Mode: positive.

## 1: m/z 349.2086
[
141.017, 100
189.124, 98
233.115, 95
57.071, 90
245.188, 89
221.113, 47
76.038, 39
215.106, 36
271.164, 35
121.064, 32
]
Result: By mass alone: 121.064 C8H9O+.

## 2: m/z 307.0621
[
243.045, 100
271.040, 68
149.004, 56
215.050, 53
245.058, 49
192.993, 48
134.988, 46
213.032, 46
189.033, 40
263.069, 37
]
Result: Precursor loses 2 H2O to 271.040, CH2O2 + H2O to 243.045.

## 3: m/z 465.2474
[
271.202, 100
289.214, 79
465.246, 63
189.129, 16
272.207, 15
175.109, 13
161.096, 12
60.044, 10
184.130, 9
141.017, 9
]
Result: Precursor loses C6H8O6 to 289.214. By mass alone: 60.044 C2H6NO+.

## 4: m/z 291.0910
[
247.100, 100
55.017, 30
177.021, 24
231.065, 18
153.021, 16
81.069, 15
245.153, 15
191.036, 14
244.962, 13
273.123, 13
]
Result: Precursor loses CO2 to 247.100. By mass alone: 81.069 C6H9+, 55.017 C3H3O+.

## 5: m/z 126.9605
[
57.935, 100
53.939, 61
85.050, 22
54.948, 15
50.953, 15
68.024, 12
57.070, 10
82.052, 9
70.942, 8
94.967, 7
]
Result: Reads as inorganic or metal-containing ion.

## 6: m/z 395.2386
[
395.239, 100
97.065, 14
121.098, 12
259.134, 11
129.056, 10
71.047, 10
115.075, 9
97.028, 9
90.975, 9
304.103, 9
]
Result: By mass alone: 115.075 C6H11O2+, 97.065 C6H9O+.

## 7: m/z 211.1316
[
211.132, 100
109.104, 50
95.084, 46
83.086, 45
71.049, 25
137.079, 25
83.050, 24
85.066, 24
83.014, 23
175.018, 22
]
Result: By mass alone: 71.049 C4H7O+.

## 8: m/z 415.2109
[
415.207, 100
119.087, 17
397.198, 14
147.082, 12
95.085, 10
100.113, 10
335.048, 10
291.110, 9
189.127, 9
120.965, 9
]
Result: By mass alone: 95.085 C7H11+.

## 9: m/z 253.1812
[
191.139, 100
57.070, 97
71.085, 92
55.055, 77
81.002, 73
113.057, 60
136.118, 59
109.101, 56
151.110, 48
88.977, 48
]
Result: By mass alone: 109.101 C8H13+, 71.085 C5H11+, 57.070 C4H9+.

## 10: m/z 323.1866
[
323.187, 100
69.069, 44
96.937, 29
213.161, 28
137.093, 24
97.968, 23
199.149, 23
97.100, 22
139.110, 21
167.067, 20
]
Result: No annotation.

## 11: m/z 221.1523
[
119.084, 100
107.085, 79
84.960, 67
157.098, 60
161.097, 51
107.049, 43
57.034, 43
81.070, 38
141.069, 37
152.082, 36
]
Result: By mass alone: 107.049 C7H7O+, 81.070 C6H9+, 57.034 C3H5O+.

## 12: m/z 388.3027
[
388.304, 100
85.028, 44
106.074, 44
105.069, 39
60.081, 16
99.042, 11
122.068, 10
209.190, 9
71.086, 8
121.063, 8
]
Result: By mass alone: 85.028 C4H5O2+, 60.081 C3H10N+. Possible markers: 85.028 (the acylcarnitine marker).

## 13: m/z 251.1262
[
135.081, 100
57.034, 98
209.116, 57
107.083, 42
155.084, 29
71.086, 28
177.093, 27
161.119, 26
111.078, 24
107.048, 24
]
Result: Precursor loses C2H2O to 209.116. By mass alone: 135.081 C9H11O+.

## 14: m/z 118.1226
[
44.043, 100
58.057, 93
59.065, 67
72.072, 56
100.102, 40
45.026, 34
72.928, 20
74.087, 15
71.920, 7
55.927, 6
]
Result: Composition C6H16NO+; not identified further. Some main peaks are unassigned, so the spectrum may be mixed.

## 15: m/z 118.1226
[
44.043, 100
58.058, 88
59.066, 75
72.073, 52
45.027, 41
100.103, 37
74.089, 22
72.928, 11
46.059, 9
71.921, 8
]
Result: Composition C6H16NO+; not identified further. Some main peaks are unassigned, so the spectrum may be mixed.

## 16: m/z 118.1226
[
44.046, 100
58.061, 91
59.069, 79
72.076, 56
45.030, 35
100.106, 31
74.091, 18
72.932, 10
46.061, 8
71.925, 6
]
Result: Composition C6H16NO+; not identified further. Some main peaks are unassigned, so the spectrum may be mixed.

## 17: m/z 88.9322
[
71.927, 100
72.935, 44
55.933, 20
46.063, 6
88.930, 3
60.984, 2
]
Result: Reads as inorganic or metal-containing ion.

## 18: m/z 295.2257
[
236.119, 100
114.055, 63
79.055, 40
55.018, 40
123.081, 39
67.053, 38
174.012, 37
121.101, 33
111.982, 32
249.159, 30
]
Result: By mass alone: 121.101 C9H13+, 55.018 C3H3O+.

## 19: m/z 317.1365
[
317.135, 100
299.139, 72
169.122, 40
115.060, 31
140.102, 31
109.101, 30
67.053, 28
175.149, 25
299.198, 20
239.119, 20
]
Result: By mass alone: 169.122 C10H17O2+, 109.101 C8H13+.

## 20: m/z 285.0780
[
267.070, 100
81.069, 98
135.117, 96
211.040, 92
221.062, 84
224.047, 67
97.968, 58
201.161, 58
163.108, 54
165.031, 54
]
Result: Precursor loses CH2O2 + H2O to 221.062. By mass alone: 81.069 C6H9+.

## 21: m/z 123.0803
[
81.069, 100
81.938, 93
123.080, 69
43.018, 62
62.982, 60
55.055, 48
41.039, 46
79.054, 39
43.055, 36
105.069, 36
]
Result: C8H11O+; most likely C8H10O as [M+H]+. No structure assigned.
Annotated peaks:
  41.039: C3H5+
  43.018: C2H3O+
  43.055: C3H7+
  55.055: C4H7+
  79.054: C6H7+
  81.069: C6H9+
  105.069: C8H9+
  123.080: C8H11O+ precursor

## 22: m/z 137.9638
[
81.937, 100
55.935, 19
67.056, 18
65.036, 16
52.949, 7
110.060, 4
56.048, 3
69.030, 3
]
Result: Reads as inorganic or metal-containing ion.

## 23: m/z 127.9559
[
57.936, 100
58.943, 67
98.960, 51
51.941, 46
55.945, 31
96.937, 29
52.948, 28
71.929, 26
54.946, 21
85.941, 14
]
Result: Reads as inorganic or metal-containing ion.

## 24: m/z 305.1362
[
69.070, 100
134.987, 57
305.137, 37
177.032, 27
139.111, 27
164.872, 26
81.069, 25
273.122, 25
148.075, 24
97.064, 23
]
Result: Unassigned.

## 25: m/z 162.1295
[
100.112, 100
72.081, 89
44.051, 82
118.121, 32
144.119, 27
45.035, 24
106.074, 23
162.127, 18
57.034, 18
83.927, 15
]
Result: Precursor loses H2O to 144.119. By mass alone: 100.112 C6H14N+.

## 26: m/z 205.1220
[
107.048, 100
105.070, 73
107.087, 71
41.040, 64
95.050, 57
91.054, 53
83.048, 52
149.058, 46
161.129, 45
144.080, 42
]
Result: Composition C13H17O2+; not identified further.

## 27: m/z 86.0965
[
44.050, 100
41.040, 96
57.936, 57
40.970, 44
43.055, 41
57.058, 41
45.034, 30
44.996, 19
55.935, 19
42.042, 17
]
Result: C5H12N+; most likely C5H11N as [M+H]+. No structure assigned.

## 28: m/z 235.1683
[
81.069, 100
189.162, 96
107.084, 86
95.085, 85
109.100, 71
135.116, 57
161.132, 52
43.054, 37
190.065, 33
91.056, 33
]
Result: Precursor loses CH2O2 to 189.162. By mass alone: 135.116 C10H15+, 43.054 C3H7+.

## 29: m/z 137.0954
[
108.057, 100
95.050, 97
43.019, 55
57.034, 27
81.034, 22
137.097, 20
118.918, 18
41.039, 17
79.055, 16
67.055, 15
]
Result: By mass alone: 67.055 C5H7+, 57.034 C3H5O+.

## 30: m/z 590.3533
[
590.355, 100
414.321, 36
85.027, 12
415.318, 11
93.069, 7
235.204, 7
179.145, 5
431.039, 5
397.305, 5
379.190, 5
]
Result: Precursor loses C6H8O6 to 414.321.

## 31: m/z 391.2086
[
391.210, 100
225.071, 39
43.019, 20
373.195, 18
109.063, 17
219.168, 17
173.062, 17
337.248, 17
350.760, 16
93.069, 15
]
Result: Best ion formula, uncertain: C20H32NaO6+.

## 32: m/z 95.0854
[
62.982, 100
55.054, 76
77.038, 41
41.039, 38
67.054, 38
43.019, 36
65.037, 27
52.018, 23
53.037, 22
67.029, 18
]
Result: Best ion formula, uncertain: C7H11+. This spectrum alone may not be enough to confirm it.

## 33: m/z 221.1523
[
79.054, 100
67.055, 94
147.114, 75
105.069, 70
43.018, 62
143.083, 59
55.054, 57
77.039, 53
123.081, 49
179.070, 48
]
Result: By mass alone: 123.081 C8H11O+, 79.054 C6H7+, 67.055 C5H7+, 55.054 C4H7+, 43.018 C2H3O+.

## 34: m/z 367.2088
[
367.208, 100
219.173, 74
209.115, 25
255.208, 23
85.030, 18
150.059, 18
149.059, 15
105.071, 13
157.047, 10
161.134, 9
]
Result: Best ion formula, uncertain: C18H32NaO6+.

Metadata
Organism or sample type: Homo sapiens
MS platform: 6545 Q-TOF LC/MS
Data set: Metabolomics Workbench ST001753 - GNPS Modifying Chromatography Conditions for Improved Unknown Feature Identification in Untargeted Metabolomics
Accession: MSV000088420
